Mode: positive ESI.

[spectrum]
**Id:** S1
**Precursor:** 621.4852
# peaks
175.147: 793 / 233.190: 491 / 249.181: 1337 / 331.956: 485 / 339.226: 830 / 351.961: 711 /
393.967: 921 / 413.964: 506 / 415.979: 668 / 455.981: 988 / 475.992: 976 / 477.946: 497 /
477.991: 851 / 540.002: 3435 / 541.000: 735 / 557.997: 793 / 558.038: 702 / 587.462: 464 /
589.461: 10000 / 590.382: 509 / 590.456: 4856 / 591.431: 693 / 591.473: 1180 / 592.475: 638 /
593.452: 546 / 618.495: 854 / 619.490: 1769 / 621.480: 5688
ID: Neutral losses: CH2O to 591.473, CH4O to 589.461. RT = 9.9 min

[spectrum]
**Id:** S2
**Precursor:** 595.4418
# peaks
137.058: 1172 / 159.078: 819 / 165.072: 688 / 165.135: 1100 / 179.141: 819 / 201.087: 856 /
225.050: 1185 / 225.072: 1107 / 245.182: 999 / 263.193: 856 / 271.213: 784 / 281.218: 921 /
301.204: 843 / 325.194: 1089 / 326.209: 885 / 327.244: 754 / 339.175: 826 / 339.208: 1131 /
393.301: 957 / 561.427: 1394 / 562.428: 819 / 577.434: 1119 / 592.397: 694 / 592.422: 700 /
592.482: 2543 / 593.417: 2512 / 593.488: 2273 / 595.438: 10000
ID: Neutral losses: H2O to 577.434. RT = 9.6 min

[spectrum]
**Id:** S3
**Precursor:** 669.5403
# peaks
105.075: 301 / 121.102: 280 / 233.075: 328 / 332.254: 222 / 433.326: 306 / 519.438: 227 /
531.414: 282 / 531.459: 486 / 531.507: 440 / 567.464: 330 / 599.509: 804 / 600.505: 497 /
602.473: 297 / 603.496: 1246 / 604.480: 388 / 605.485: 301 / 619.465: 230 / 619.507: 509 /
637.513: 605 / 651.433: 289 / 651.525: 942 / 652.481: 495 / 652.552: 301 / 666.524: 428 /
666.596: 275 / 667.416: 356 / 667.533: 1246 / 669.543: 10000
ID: Neutral losses: CH4O to 637.513. Fragments with one fitting formula: 121.102 C9H13+. Tentative formulas, best first: C38H73N2O7+ 0.10. RT = 10.1 min

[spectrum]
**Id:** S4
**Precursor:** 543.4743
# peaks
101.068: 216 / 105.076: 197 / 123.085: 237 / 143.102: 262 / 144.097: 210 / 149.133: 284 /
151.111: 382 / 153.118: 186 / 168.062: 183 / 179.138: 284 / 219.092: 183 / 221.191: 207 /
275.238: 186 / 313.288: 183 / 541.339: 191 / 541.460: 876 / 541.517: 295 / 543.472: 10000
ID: Tentative composition C34H64NaO3+. Another ion of the same compound would help confirm this. RT = 10.3 min

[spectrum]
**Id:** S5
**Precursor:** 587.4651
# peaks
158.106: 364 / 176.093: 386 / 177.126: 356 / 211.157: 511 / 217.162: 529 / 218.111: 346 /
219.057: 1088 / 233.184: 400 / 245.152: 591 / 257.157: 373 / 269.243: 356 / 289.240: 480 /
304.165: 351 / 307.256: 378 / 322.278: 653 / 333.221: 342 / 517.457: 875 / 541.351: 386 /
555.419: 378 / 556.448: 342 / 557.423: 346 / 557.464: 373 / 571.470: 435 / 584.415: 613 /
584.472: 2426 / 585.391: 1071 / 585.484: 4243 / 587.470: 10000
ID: Tentative composition C35H64NaO5+. A better scan would help confirm this. RT = 9.7 min

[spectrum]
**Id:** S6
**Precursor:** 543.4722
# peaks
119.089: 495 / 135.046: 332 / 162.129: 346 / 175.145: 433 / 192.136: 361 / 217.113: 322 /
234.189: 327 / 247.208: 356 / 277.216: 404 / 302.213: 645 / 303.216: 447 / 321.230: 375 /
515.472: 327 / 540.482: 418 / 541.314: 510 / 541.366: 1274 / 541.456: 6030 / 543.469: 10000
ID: Tentative formulas, best first: C31H63N2O5+ 0.21. RT = 10.1 min

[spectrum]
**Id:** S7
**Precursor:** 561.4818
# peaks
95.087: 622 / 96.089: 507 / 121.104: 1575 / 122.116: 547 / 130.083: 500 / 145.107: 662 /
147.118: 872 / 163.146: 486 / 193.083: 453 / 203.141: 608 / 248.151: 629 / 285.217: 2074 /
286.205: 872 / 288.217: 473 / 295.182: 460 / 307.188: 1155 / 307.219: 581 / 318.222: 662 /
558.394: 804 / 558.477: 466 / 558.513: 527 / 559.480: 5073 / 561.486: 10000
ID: Fragments with one fitting formula: 147.118 C11H15+, 95.087 C7H11+. RT = 10.1 min

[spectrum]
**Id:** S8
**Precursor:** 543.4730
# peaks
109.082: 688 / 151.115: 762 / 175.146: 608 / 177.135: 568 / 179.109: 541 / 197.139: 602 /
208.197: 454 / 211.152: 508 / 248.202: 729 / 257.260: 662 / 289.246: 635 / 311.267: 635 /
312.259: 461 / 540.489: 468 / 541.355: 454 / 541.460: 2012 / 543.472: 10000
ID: Tentative composition C34H64NaO3+. Another ion of the same compound would help confirm this. RT = 10.3 min

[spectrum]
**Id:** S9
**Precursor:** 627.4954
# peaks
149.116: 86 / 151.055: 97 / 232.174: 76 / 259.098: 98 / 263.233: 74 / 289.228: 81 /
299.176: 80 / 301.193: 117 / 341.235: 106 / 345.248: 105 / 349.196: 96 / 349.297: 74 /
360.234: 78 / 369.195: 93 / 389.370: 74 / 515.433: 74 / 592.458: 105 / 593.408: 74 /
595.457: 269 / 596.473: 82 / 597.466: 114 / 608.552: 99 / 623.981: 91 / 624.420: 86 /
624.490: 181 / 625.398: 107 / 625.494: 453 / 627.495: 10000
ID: Tentative composition C38H68NaO5+. A better scan would help confirm this. RT = 9.9 min

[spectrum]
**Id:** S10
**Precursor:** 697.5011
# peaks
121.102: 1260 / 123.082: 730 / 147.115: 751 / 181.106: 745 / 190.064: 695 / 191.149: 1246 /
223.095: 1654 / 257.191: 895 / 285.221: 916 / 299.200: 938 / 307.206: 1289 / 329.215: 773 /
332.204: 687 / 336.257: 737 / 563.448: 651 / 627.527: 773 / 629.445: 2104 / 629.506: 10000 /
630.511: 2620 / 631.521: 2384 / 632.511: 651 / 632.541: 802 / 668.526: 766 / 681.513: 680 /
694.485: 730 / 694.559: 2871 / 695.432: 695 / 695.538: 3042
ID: Likely inorganic or metal-containing ion. A better scan would help confirm this. Confidence 0.76. RT = 10.1 min

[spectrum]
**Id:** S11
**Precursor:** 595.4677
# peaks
119.081: 248 / 133.102: 235 / 135.082: 243 / 137.133: 280 / 145.102: 300 / 151.113: 258 /
175.133: 275 / 175.151: 305 / 207.169: 275 / 208.205: 388 / 214.157: 228 / 217.161: 385 /
224.127: 784 / 225.104: 293 / 233.190: 448 / 234.198: 240 / 285.201: 598 [C14H30NaO4+] / 339.226: 601 /
563.444: 10000 [C36H60NaO3+ loss of CH4O] / 564.337: 245 / 564.448: 4553 / 565.456: 1399 [C36H62NaO3+ loss of CH2O] / 566.465: 1119 / 567.448: 310 /
592.442: 363 / 592.496: 396 / 593.465: 2097 / 595.471: 5376
ID: Ion C37H64NaO4+, likely [M+Na]+ of C37H64O4; structure open. A better scan would help confirm this. Confidence 0.73. RT = 9.8 min.
Structure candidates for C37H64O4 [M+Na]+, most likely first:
- CCCCCC=CCC=CCCCCCCCC(=O)OC(C=CCC=CCCCCCC)CCCCCCC(=O)O (0.15)
- CCCCCC=CCC=CCCCCCCCC(=O)OC(C=CC=CCCCCCCCC(=O)OC)CCCCC (in silico) (0.03)
- octadeca-9,12-dienoyloxymethyl octadeca-9,12-dienoate, CCCCCC=CCC=CCCCCCCCC(=O)OCOC(=O)CCCCCCCC=CCC=CCCCCC (0.03)
- not listed (0.79)

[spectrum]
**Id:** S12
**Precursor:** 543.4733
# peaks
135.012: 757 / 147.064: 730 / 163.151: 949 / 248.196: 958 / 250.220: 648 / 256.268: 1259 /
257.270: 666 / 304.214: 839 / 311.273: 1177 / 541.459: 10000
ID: Tentative formulas, best first: C31H63N2O5+ 0.11. RT = 10.1 min

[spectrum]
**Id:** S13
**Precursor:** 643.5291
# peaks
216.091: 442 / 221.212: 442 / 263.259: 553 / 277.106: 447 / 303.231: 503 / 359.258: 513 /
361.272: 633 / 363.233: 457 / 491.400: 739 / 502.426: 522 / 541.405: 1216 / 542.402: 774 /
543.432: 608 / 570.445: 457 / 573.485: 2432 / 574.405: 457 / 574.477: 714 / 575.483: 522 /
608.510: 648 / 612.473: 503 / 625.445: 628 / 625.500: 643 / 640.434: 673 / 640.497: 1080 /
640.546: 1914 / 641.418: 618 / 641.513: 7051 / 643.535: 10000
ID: Tentative formulas, best first: C36H71N2O7+ 0.10. RT = 10.0 min

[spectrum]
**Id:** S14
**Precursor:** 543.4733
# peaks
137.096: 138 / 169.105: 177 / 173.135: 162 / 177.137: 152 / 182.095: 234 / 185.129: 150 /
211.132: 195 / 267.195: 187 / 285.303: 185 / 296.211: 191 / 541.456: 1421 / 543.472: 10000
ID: Tentative composition C34H64NaO3+. Another ion of the same compound would help confirm this. RT = 10.2 min

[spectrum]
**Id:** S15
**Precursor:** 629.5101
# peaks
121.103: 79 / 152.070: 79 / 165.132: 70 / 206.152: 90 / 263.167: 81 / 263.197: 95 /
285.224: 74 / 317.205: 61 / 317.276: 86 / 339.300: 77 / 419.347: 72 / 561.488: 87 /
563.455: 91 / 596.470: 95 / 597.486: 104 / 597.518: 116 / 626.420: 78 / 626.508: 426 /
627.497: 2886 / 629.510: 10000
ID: Tentative formulas, best first: C35H69N2O7+ 0.11. RT = 10.1 min

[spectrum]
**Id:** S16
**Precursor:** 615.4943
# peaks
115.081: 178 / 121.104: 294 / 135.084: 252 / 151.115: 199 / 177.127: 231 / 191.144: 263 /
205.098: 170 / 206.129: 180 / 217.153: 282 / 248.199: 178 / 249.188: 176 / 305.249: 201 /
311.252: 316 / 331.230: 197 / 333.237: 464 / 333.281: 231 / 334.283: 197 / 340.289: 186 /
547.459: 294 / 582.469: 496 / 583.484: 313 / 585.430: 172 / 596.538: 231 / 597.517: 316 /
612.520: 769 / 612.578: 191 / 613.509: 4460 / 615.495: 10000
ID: Tentative composition C39H67O5+. A better scan would help confirm this. RT = 9.9 min

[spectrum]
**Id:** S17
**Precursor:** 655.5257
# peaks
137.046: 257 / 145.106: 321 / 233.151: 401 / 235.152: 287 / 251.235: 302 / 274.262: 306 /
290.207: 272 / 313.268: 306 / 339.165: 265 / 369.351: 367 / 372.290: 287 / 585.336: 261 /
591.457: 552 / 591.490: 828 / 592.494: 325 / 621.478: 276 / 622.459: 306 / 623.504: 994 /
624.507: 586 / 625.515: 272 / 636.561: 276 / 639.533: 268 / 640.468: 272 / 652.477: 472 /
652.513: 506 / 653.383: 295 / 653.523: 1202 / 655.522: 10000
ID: Neutral losses: CH2O to 625.515, CH4O to 623.504. RT = 10.3 min

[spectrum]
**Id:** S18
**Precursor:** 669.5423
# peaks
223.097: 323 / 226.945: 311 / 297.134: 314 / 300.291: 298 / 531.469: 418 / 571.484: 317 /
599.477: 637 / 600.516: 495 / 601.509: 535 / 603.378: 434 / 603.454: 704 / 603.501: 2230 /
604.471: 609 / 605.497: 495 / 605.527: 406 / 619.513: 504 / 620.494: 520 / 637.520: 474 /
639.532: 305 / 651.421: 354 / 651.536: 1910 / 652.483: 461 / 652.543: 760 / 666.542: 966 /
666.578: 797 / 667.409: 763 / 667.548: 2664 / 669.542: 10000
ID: Neutral losses: H2O to 651.536, CH2O to 639.532, CH4O to 637.520, CH2O2 + H2O to 605.527. RT = 10.1 min

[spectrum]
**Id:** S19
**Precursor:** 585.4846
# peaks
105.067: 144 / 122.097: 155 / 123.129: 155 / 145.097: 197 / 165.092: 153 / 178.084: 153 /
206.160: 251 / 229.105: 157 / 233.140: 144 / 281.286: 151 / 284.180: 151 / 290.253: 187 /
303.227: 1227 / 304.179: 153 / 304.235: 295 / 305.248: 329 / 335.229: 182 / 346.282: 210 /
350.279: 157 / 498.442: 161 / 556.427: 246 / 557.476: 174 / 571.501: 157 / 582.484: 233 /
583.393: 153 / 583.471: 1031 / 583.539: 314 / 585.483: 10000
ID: Tentative composition C38H65O4+. Another ion of the same compound would help confirm this. RT = 9.9 min

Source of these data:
Source given for the study: animalia
Instrument: maXis
Preparation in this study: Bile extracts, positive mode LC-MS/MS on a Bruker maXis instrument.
Method: positive mode LC-MS/MS, maXis
Material: bile
Study: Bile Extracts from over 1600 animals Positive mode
